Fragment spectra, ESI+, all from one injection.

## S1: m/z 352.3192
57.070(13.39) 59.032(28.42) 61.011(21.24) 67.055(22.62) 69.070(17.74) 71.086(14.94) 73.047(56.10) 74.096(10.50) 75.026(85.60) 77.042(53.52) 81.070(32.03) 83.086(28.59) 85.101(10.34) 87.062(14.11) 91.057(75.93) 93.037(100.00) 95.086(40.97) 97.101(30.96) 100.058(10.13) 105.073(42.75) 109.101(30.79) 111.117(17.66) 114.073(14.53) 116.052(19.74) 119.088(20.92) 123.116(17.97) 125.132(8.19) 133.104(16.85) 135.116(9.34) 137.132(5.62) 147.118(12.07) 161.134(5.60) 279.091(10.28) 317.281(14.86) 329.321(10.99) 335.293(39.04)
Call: C22H42NO2+; most likely C22H38O2 as [M+NH4]+. No structure assigned. Much of the strong signal is not assigned to this ion. Elutes at 1416 s.

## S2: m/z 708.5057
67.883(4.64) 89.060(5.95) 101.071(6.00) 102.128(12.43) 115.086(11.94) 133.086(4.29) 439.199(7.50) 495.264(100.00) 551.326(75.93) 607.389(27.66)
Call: Small ions: 115.086 C5H11N2O+, 102.128 C6H16N+, 101.071 C4H9N2O+, 89.060 C4H9O2+. Formula: undetermined. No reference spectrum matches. Elutes at 1415 s.

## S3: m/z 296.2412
57.034(5.09)(C3H5O+) 59.050(100.00)(C3H7O+) 117.091(46.17)(C6H13O2+) 175.132(6.87) 251.185(19.43)(C12H27O5+ (loss of C2H7N))
Call: C14H34NO5+; most likely C14H30O5 as [M+NH4]+. No structure assigned. Elutes at 1412 s.
Ranked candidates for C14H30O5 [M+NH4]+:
27% CCOCC(C)OCC(C)OCC(C)OCC(C)O
8% 2-[2-[2-(2-ethoxypropoxy)propoxy]propoxy]propan-1-ol, CCOC(C)COC(C)COC(C)COC(C)CO
3% CCOCCCOCCCOCCCOCCCO (in silico)
62% something else

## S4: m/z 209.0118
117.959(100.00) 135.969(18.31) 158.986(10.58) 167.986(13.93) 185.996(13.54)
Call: Likely inorganic or metal-containing ion. Elutes at 1419 s.

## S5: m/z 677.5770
70.065(29.98)(C4H8N+) 115.086(100.00)(C5H11N2O+) 116.070(8.59)(C5H10NO2+) 129.102(4.04)(C6H13N2O+) 184.073(9.38) 359.304(6.92)(C23H39N2O+) 377.314(16.09)(C23H41N2O2+) 378.298(8.58)(C23H40NO3+) 395.325(7.88)(C23H43N2O3+)
Call: Tentatively CCCC=CCC=CCCCCCCCC(=O)OC(CCCCCCCCCCC)CCCCCCCC(=O)NC(CCCN)C(=O)O or a related isomer (C41H76N2O5, [M+H]+). Elutes at 1410 s.

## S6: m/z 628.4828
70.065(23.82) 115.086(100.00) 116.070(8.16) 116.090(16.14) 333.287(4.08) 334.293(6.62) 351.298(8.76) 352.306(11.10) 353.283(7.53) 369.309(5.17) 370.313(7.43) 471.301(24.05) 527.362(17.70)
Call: Small ions: 116.070 C5H10NO2+, 115.086 C5H11N2O+, 70.065 C4H8N+. Possible markers: 70.065 (proline immonium). Formula: undetermined. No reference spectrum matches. Elutes at 1420 s.

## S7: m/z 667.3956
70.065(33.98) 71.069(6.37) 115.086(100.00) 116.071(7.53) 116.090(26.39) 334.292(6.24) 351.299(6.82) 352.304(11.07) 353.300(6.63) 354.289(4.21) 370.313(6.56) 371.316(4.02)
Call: Small ions: 116.071 C5H10NO2+, 115.086 C5H11N2O+, 70.065 C4H8N+. Possible markers: 70.065 (proline immonium). Formula: undetermined. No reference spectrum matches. Elutes at 1407 s.

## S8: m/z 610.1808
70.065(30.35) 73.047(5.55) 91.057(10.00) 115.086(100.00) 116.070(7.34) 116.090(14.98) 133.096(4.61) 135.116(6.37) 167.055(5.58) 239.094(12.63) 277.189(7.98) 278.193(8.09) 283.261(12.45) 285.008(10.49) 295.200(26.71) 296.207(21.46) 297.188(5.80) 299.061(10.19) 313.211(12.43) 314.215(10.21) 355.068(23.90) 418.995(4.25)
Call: Likely siloxane background ion. This scan alone may not settle the call. Elutes at 1413 s.

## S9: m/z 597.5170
70.065(30.71)(C4H8N+) 115.086(100.00)(C5H11N2O+) 116.070(6.22)(C5H10NO2+) 133.097(4.77)(C5H13N2O2+) 223.204(5.11)(C15H27O+) 319.273(9.39)(C20H35N2O+) 337.283(17.83)(C20H37N2O2+) 338.268(8.07)(C20H36NO3+) 355.293(10.28)(C20H39N2O3+)
Call: C35H69N2O5+; most likely C35H68N2O5 as [M+H]+. No structure assigned. Class: Carboxylic acids and derivatives. Elutes at 1423 s.
Ranked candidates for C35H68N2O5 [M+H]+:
10% CCCCCCCCCCCCC(CC(=O)NC(CCCN)C(=O)O)OC(=O)CCCCCCCCCCCC(C)C (in silico)
5% CC(C)CCCCCCCCCCCC(=O)OC(CCCCCCCCCC(C)C)CC(=O)NC(CCCN)C(=O)O (in silico)
3% CCCCCCCCCCCCCCC(=O)OC(CCCCCCC)CCCCCCC(=O)NC(CCCN)C(=O)O
3% 5-amino-2-(9-undecanoyloxynonadecanoylamino)pentanoic acid, CCCCCCCCCCC(=O)OC(CCCCCCCCCC)CCCCCCCC(=O)NC(CCCN)C(=O)O
79% something else

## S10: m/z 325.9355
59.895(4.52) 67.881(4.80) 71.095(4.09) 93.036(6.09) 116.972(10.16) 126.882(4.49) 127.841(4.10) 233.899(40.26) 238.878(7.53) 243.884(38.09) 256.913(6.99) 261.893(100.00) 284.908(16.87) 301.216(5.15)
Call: Likely inorganic or metal-containing ion. Elutes at 1420 s.

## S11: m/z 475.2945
57.070(6.65)(C4H9+) 251.046(18.99)(C12H12O4P+) 307.108(81.35)(C16H20O4P+) 363.170(100.00)(C20H28O4P+)
Call: C28H44O4P+; most likely C28H43O4P as [M+H]+. No structure assigned. Class: Organic phosphoric acids and derivatives. Elutes at 1422 s.
Ranked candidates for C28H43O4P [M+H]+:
30% bis(2,4-ditert-butylphenyl) hydrogen phosphate, CC(C)(C)c1ccc(OP(=O)(O)Oc2ccc(C(C)(C)C)cc2C(C)(C)C)c(C(C)(C)C)c1
7% bis(2,6-ditert-butylphenyl) hydrogen phosphate, CC(C)(C)c1cccc(C(C)(C)C)c1OP(=O)(O)Oc1c(C(C)(C)C)cccc1C(C)(C)C
4% CC(C)(C)CC(C)(C)c1ccc(OP(=O)(O)Oc2ccc(C(C)(C)CC(C)(C)C)cc2)cc1
3% bis(3,5-ditert-butylphenyl) hydrogen phosphate, CC(C)(C)c1cc(OP(=O)(O)Oc2cc(C(C)(C)C)cc(C(C)(C)C)c2)cc(C(C)(C)C)c1
56% something else

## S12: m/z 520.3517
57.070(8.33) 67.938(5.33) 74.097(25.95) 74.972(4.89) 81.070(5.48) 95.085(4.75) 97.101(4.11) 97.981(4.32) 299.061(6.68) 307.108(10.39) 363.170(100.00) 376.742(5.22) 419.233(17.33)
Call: Small ions: 81.070 C6H9+, 74.097 C4H12N+, 57.070 C4H9+. Formula: undetermined. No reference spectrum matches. Elutes at 1412 s.

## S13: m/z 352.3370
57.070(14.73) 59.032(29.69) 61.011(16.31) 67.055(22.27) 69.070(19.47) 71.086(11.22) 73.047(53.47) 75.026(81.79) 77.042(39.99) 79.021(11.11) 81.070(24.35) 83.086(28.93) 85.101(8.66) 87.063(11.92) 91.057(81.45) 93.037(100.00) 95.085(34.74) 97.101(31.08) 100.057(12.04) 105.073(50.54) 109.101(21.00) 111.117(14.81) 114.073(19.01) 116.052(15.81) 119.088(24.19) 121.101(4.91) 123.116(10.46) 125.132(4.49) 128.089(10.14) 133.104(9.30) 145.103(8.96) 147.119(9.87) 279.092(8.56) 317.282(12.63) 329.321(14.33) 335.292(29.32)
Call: Small ions: 123.116 C9H15+, 111.117 C8H15+, 109.101 C8H13+, 97.101 C7H13+, 95.085 C7H11+, 85.101 C6H13+, 83.086 C6H11+, 81.070 C6H9+, 71.086 C5H11+, 69.070 C5H9+, 67.055 C5H7+, 57.070 C4H9+. Formula: undetermined. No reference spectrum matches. Elutes at 1417 s.

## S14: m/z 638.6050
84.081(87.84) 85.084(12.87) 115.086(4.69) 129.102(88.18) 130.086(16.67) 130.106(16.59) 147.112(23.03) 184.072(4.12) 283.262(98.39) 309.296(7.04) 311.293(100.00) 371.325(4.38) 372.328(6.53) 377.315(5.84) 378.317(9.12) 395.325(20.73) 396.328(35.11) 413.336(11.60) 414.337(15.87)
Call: Small ions: 147.112 C6H15N2O2+, 84.081 C5H10N+. Possible markers: 84.081 (lysine or pipecolate immonium). Formula: undetermined. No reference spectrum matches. Elutes at 1416 s.

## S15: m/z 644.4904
70.065(26.90)(C4H8N+) 71.069(6.03) 74.097(4.13)(C4H12N+) 115.086(100.00)(C5H11N2O+) 116.071(7.54)(C5H10NO2+) 116.090(28.30) 131.081(9.04)(C5H11N2O2+) 184.073(24.26)(C9H12O4+•) 267.205(4.98) 295.200(18.82)(C16H27N2O3+) 296.205(11.10)(C13H30NO6+) 313.211(8.23)(C16H29N2O4+) 314.213(9.01) 366.318(6.80) 367.321(6.20)(C23H43O3+) 368.308(5.55) 592.475(15.83)
Call: Ion formula probably C33H66N5O7+. This spectrum alone may not be enough to confirm it. Elutes at 1411 s.

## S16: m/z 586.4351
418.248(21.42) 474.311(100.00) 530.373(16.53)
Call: Mass differences fit C4H8 to 530.373. Candidate ion formulas, none certain: C36H61NO3P+ 0.12. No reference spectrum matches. Elutes at 1408 s.

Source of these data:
Organism or sample type: Postechiella marina
Acquired on: Q Exactive Plus
Study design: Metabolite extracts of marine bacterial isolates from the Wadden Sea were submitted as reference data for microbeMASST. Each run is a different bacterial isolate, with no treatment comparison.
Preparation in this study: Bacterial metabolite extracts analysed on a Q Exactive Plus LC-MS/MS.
Material: bacterial metabolite extract
Setting: Wadden Sea isolate
Study: microbeMASST submission MPI Bremen
